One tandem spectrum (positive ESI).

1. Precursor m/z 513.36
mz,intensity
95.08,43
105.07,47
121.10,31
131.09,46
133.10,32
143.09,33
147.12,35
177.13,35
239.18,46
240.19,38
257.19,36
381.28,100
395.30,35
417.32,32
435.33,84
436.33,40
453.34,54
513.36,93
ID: Fragments: 435.33 C30H43O2+, 381.28 C26H37O2+. Tentative composition C32H49O5+. Retention 3.3 min.
Candidates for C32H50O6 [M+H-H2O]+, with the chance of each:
Alisol F 24-acetate, CC(=O)OC(C1CC(C)C2=C3CC(O)C4C5(C)CCC(=O)C(C)(C)C5CCC4(C)C3(C)CC2O1)C(C)(C)O 0.43
not listed 0.57

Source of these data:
Mass spectrometer: Maxis II HD Bruker q-TOF
Study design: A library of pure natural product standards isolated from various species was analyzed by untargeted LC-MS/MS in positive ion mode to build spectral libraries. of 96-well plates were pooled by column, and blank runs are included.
Run type: standard
Project: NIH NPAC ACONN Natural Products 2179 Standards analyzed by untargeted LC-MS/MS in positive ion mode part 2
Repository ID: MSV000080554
